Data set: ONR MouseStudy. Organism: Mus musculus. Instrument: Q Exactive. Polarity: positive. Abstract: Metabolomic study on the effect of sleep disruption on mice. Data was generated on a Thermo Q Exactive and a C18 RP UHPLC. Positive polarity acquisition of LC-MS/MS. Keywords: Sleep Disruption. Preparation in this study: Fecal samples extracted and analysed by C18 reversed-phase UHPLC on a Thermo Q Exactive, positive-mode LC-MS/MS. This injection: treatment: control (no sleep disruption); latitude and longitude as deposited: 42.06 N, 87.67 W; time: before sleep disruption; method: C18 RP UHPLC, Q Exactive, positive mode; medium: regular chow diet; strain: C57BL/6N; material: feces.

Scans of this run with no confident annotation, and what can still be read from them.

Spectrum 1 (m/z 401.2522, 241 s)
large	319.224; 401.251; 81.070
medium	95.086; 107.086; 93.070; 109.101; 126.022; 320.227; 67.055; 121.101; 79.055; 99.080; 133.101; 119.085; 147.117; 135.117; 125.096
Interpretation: Tentative composition C21H37O7+. This scan alone may not settle the call.
Fragment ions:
401.251: C21H37O7+ precursor
147.117: C11H15+
135.117: C10H15+
125.096: C8H13O+
119.085: C9H11+
109.101: C8H13+
107.086: C8H11+
99.080: C6H11O+
95.086: C7H11+
93.070: C7H9+
81.070: C6H9+
79.055: C6H7+
67.055: C5H7+

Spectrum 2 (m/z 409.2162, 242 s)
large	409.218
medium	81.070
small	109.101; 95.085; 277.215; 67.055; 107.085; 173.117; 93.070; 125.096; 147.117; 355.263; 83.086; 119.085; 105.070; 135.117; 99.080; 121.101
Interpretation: By mass alone: 147.117 C11H15+, 135.117 C10H15+, 119.085 C9H11+, 109.101 C8H13+, 107.085 C8H11+, 105.070 C8H9+, 95.085 C7H11+, 93.070 C7H9+, 83.086 C6H11+, 81.070 C6H9+, 67.055 C5H7+. Ranked ion formulas (unconfirmed): C21H33N2O4S+ (score 0.39, explains 95%); C17H33N2O9+ (score 0.19, explains 90%).

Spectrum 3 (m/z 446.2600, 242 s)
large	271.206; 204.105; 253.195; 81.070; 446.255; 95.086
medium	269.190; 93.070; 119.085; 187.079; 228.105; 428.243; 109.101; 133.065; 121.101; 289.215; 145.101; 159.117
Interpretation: Tentative composition C22H40NO6S+.
Fragment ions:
446.255: C22H40NO6S+ precursor
289.215: C19H29O2+ loss of C3H11NO4S
271.206: C19H27O+ loss of C3H13NO5S
269.190: C19H25O+ loss of C3H15NO5S
253.195: C19H25+ loss of C3H15NO6S
228.105: C11H18NO2S+
204.105: C9H18NO2S+
187.079: C9H15O2S+
159.117: C12H15+
145.101: C11H13+
133.065: C9H9O+
119.085: C9H11+
109.101: C8H13+
95.086: C7H11+
93.070: C7H9+
81.070: C6H9+

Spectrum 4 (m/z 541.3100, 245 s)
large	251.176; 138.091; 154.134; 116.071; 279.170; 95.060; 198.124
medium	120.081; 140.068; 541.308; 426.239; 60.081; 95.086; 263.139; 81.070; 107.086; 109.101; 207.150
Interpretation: By mass alone: 120.081 C8H10N+, 116.071 C5H10NO2+, 109.101 C8H13+, 107.086 C8H11+, 95.086 C7H11+, 95.060 C5H7N2+, 81.070 C6H9+, 60.081 C3H10N+. Commonly read as 120.081 (phenylalanine immonium), though other structures fit.

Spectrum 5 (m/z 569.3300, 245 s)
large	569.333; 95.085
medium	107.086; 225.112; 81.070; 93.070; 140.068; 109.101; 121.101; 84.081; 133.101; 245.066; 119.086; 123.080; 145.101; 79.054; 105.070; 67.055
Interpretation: By mass alone: 145.101 C11H13+, 119.086 C9H11+, 109.101 C8H13+, 107.086 C8H11+, 105.070 C8H9+, 95.085 C7H11+, 93.070 C7H9+, 84.081 C5H10N+, 81.070 C6H9+, 79.054 C6H7+, 67.055 C5H7+. Commonly read as 84.081 (lysine or pipecolate immonium), though other structures fit.

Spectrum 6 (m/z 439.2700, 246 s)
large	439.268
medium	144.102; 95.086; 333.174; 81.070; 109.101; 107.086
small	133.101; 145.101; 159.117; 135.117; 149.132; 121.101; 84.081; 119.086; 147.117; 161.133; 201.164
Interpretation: By mass alone: 161.133 C12H17+, 159.117 C12H15+, 149.132 C11H17+, 147.117 C11H15+, 145.101 C11H13+, 135.117 C10H15+, 119.086 C9H11+, 109.101 C8H13+, 107.086 C8H11+, 95.086 C7H11+, 84.081 C5H10N+, 81.070 C6H9+. Commonly read as 84.081 (lysine or pipecolate immonium), though other structures fit. Ranked ion formulas (unconfirmed): C25H35N4O3+ (score 0.17, explains 100%).

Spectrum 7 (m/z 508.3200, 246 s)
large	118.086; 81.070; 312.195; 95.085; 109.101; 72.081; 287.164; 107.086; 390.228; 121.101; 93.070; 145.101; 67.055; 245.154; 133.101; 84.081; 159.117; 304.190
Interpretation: By mass alone: 159.117 C12H15+, 145.101 C11H13+, 118.086 C5H12NO2+, 109.101 C8H13+, 107.086 C8H11+, 95.085 C7H11+, 93.070 C7H9+, 84.081 C5H10N+, 81.070 C6H9+, 72.081 C4H10N+, 67.055 C5H7+. Commonly read as 84.081 (lysine or pipecolate immonium), though other structures fit. Ranked ion formulas (unconfirmed): C28H47NO5P+ (score 0.16, explains 100%).

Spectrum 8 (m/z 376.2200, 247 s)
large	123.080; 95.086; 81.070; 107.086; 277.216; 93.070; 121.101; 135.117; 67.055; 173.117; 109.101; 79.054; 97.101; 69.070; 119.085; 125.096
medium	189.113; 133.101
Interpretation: By mass alone: 135.117 C10H15+, 119.085 C9H11+, 109.101 C8H13+, 107.086 C8H11+, 97.101 C7H13+, 95.086 C7H11+, 93.070 C7H9+, 81.070 C6H9+, 79.054 C6H7+, 69.070 C5H9+, 67.055 C5H7+.

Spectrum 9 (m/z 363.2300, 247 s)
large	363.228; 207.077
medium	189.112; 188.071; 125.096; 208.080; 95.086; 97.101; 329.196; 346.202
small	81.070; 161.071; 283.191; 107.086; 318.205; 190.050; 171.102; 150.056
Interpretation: By mass alone: 107.086 C8H11+, 97.101 C7H13+, 95.086 C7H11+, 81.070 C6H9+. Ranked ion formulas (unconfirmed): C20H31N2O4+ (score 0.25, explains 95%).

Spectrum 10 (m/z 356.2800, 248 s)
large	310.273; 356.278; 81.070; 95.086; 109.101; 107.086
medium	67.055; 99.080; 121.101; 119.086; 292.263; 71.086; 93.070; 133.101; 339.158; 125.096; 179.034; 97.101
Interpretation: C20H38NO4+; most likely C20H37NO4 as [M+H]+. No structure assigned. This scan alone may not settle the call.
Candidates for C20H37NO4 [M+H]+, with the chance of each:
18-(carboxymethylamino)octadec-9-enoic acid, O=C(O)CCCCCCCC=CCCCCCCCCNCC(=O)O 0.05
NC(CCCCCCCCC=CCCCCCCCC(=O)O)C(=O)O (in silico) 0.05
not listed 0.90
Fragment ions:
356.278: C20H38NO4+ precursor
310.273: C19H36NO2+ loss of CH2O2
292.263: C19H34NO+ loss of CH2O2 + H2O
125.096: C8H13O+
119.086: C9H11+
109.101: C8H13+
107.086: C8H11+
99.080: C6H11O+
97.101: C7H13+
95.086: C7H11+
93.070: C7H9+
81.070: C6H9+
71.086: C5H11+
67.055: C5H7+

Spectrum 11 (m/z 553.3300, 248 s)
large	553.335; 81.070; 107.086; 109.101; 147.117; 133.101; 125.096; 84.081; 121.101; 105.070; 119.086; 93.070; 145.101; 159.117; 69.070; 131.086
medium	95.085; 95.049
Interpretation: By mass alone: 159.117 C12H15+, 147.117 C11H15+, 145.101 C11H13+, 131.086 C10H11+, 119.086 C9H11+, 109.101 C8H13+, 107.086 C8H11+, 105.070 C8H9+, 95.085 C7H11+, 93.070 C7H9+, 84.081 C5H10N+, 81.070 C6H9+, 69.070 C5H9+. Commonly read as 84.081 (lysine or pipecolate immonium), though other structures fit.

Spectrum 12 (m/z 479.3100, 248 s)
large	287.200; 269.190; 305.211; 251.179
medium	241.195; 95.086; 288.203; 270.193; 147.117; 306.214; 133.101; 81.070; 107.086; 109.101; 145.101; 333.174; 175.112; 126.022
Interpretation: Tentative composition C26H43N2O6+. This ion alone may not settle the call.
Fragment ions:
305.211: C19H29O3+ loss of C7H14N2O3
287.200: C19H27O2+ loss of C7H16N2O4
269.190: C19H25O+
251.179: C19H23+
241.195: C18H25+
175.112: C12H15O+
147.117: C11H15+
145.101: C11H13+
109.101: C8H13+
107.086: C8H11+
95.086: C7H11+
81.070: C6H9+

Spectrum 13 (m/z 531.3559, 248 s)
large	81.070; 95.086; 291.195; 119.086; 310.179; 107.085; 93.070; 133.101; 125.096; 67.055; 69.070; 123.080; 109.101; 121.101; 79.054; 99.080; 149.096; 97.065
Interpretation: By mass alone: 119.086 C9H11+, 109.101 C8H13+, 107.085 C8H11+, 95.086 C7H11+, 93.070 C7H9+, 81.070 C6H9+, 79.054 C6H7+, 69.070 C5H9+, 67.055 C5H7+.

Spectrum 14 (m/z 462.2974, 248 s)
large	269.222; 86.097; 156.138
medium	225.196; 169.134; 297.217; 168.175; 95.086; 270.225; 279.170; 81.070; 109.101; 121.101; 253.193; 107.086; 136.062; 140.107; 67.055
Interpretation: By mass alone: 168.175 C11H22N+, 109.101 C8H13+, 107.086 C8H11+, 95.086 C7H11+, 86.097 C5H12N+, 81.070 C6H9+, 67.055 C5H7+. Commonly read as 86.097 (leucine or isoleucine immonium), though other structures fit.

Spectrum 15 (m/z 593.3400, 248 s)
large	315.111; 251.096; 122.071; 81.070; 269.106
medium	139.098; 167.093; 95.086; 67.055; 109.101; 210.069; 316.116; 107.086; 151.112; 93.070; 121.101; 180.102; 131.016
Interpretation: By mass alone: 109.101 C8H13+, 107.086 C8H11+, 95.086 C7H11+, 93.070 C7H9+, 81.070 C6H9+, 67.055 C5H7+.

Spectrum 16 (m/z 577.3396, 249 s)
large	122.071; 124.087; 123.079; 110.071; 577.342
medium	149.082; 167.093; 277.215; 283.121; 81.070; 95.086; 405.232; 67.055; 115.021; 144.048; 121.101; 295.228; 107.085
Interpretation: By mass alone: 107.085 C8H11+, 95.086 C7H11+, 81.070 C6H9+, 67.055 C5H7+.

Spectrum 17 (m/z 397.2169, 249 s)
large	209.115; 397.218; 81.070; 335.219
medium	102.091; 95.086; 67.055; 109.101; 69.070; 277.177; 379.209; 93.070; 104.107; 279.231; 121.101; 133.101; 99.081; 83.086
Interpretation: By mass alone: 109.101 C8H13+, 104.107 C5H14NO+, 95.086 C7H11+, 93.070 C7H9+, 83.086 C6H11+, 81.070 C6H9+, 69.070 C5H9+, 67.055 C5H7+.

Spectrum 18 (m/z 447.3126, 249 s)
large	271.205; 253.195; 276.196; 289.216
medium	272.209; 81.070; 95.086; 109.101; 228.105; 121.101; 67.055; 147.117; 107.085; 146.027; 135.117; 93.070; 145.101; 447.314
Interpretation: C27H43O5+; most likely C27H42O5 as [M+H]+. No structure assigned. Class: Steroids and steroid derivatives.
Fragment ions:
447.314: C27H43O5+ precursor
289.216: C19H29O2+ loss of C8H14O3
271.205: C19H27O+ loss of C8H16O4
253.195: C19H25+ loss of C8H18O5
147.117: C11H15+
145.101: C11H13+
135.117: C10H15+
109.101: C8H13+
107.085: C8H11+
95.086: C7H11+
93.070: C7H9+
81.070: C6H9+
67.055: C5H7+

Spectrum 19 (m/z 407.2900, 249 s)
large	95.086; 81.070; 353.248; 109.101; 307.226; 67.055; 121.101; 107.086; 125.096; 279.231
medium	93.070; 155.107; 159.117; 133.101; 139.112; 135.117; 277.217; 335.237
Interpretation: By mass alone: 159.117 C12H15+, 135.117 C10H15+, 109.101 C8H13+, 107.086 C8H11+, 95.086 C7H11+, 93.070 C7H9+, 81.070 C6H9+, 67.055 C5H7+.

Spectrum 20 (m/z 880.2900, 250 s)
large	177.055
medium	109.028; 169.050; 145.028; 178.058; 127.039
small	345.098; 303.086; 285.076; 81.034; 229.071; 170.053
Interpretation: [M+NH4]+ of C40H46O21; a weak lead is COc1cc(C=CC(=O)OCC2OC(COC(C)=O)(OC3OC(COC(C)=O)C(O)C(OC(C)=O)C3OC(C)=O)C(OC(=O)C=Cc3ccc(O)c(OC)c3)C2O)ccc1O or something close to it. Class: Carboxylic acids and derivatives.
Candidates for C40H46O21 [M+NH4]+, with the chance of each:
COc1cc(C=CC(=O)OCC2OC(COC(C)=O)(OC3OC(COC(C)=O)C(OC(C)=O)C(O)C3OC(C)=O)C(OC(=O)C=Cc3ccc(O)c(OC)c3)C2O)ccc1O 0.30
COc1cc(C=CC(=O)OCC2OC(COC(C)=O)(OC3OC(COC(C)=O)C(O)C(OC(C)=O)C3OC(C)=O)C(OC(=O)C=Cc3ccc(O)c(OC)c3)C2O)ccc1O 0.19
COc1cc(C=CC(=O)OCC2OC(COC(C)=O)(OC3OC(COC(C)=O)C(OC(C)=O)C(OC(C)=O)C3O)C(OC(=O)C=Cc3ccc(O)c(OC)c3)C2O)ccc1O 0.09
not listed 0.42
Fragment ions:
345.098: C18H17O7+
303.086: C16H15O6+
177.055: C10H9O3+
169.050: C8H9O4+
145.028: C9H5O2+
127.039: C6H7O3+
109.028: C6H5O2+

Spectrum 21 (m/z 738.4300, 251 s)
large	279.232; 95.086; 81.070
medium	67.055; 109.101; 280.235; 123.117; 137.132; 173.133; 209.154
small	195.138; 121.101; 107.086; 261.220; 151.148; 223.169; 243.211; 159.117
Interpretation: By mass alone: 173.133 C13H17+, 151.148 C11H19+, 137.132 C10H17+, 123.117 C9H15+, 109.101 C8H13+, 107.086 C8H11+, 95.086 C7H11+, 81.070 C6H9+, 67.055 C5H7+. Ranked ion formulas (unconfirmed): C35H64NO15+ (score 0.12, explains 94%).

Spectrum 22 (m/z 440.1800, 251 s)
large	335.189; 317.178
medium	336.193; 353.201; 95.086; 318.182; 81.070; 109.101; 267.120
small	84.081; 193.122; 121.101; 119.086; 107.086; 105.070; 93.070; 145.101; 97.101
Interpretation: By mass alone: 145.101 C11H13+, 119.086 C9H11+, 109.101 C8H13+, 107.086 C8H11+, 105.070 C8H9+, 97.101 C7H13+, 95.086 C7H11+, 93.070 C7H9+, 84.081 C5H10N+, 81.070 C6H9+. Ranked ion formulas (unconfirmed): C23H26N3O6+ (score 0.12, explains 95%).

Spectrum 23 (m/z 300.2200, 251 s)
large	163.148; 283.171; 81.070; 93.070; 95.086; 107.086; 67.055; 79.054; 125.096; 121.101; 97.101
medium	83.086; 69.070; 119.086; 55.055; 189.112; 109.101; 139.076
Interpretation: By mass alone: 163.148 C12H19+, 109.101 C8H13+, 107.086 C8H11+, 97.101 C7H13+, 95.086 C7H11+, 93.070 C7H9+, 83.086 C6H11+, 81.070 C6H9+, 79.054 C6H7+, 69.070 C5H9+, 67.055 C5H7+, 55.055 C4H7+.

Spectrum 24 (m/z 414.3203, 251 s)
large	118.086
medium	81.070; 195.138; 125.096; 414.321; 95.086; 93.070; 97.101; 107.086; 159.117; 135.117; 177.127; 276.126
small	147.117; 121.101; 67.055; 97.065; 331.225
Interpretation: Tentative composition C23H44NO5+.
Fragment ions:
414.321: C23H44NO5+ precursor
195.138: C12H19O2+
177.127: C12H17O+
159.117: C12H15+
147.117: C11H15+
135.117: C10H15+
125.096: C8H13O+
118.086: C5H12NO2+
107.086: C8H11+
97.101: C7H13+
97.065: C6H9O+
95.086: C7H11+
93.070: C7H9+
81.070: C6H9+
67.055: C5H7+

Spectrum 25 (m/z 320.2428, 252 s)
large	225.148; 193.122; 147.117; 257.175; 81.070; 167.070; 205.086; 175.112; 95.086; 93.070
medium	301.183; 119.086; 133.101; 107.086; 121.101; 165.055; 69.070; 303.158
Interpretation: Tentative composition C16H34NO5+. This spectrum alone may not be enough to confirm it.
Fragment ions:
257.175: C14H25O4+ loss of C2H9NO
225.148: C13H21O3+ loss of C3H13NO2
175.112: C12H15O+ loss of C4H19NO4
167.070: C9H11O3+ loss of C7H23NO2
147.117: C11H15+ loss of C5H19NO5
119.086: C9H11+
107.086: C8H11+
95.086: C7H11+
93.070: C7H9+
81.070: C6H9+
69.070: C5H9+
